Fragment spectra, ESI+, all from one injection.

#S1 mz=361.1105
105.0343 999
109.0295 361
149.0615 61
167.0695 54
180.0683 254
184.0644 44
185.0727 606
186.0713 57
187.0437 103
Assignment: No annotation. Elutes at 1.6 min.

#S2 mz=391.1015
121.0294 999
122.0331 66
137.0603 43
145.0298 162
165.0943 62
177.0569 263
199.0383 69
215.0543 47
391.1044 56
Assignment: [M+Na]+ of C17H20O9; best candidate, uncertain: 3-O-Feruloylquinic acid, COc1cc(C=CC(=O)OC2CC(O)(C(=O)O)CC(O)C2O)ccc1O. Another ion of the same compound would help confirm this. Confidence 0.64. Elutes at 2.3 min.

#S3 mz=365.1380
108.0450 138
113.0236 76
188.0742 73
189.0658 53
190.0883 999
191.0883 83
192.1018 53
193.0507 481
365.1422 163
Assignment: Low-mass fragments fit 113.0236 C5H5O3+. Formula candidates: C17H21N2O7+ 0.20. Elutes at 2.4 min.

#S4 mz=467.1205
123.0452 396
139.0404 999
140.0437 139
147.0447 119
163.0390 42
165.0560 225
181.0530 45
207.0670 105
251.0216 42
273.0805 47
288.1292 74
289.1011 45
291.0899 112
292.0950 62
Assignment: Losses from the precursor: C6H8O6 to 291.0899. Tentatively Epicatechin-7-glucuronide, O=C(O)C1OC(Oc2cc(O)c3c(c2)OC(c2ccc(O)c(O)c2)C(O)C3)C(O)C(O)C1O or a related isomer (C21H22O12, [M+H]+). Class: Flavonoids. Confidence 0.51. Elutes at 2.6 min.

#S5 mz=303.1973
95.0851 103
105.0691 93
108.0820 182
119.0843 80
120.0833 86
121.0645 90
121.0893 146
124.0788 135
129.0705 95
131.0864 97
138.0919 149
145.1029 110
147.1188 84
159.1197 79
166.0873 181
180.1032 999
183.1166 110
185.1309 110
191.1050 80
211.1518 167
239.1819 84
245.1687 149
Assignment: Ion C19H27O3+, likely [M+H]+ of C19H26O3; structure open. Some main peaks are unassigned, so the spectrum may be mixed. Elutes at 3.7 min.

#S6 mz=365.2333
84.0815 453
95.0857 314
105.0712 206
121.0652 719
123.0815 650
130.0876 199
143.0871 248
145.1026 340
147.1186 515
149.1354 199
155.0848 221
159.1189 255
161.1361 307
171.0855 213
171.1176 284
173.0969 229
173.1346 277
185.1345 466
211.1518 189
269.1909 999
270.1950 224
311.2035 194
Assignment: Losses from the precursor: 3 H2O to 311.2035. Low-mass fragments fit 147.1186 C11H15+, 145.1026 C11H13+, 84.0815 C5H10N+. Possible markers: 84.0815 (lysine or pipecolate immonium). Elutes at 3.8 min.

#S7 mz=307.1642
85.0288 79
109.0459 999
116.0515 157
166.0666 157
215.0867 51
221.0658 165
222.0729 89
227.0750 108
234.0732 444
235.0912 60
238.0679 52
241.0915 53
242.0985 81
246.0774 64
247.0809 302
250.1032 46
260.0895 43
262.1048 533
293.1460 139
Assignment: Losses from the precursor: C2H7N to 262.1048. The ion is C14H24N2NaO4+. Another ion of the same compound would help confirm this. Elutes at 4.1 min.

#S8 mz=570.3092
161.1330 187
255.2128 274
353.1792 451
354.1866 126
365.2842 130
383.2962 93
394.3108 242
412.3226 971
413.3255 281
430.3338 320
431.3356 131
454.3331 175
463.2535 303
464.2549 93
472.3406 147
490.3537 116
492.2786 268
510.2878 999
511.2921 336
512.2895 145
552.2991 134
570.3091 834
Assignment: Losses from the precursor: H2O to 552.2991, C2H4O2 to 510.2878, SO3 to 490.3537. Ion C29H48NO8S+, likely [M+H]+ of C29H47NO8S; structure open. This scan alone may not settle the call. Confidence 0.89. Elutes at 4.2 min.

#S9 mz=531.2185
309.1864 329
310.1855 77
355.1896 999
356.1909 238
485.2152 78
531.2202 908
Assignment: Ion C26H36NaO10+, likely [M+Na]+ of C26H36O10; structure open. Confidence 0.90. Elutes at 5.5 min.

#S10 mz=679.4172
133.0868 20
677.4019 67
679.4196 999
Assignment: Best ion formula, uncertain: C39H60NaO8+. This scan alone may not settle the call. Elutes at 8.2 min.

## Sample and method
Organism or sample type: Homo sapiens
MS platform: maXis
Treatment: after probiotic supplement
Material: urine
Method: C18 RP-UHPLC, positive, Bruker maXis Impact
Clinical group: pregnant
Data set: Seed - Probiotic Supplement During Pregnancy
Tags: vaginal swabs, rectal swabs, urine, probiotic, pregnant
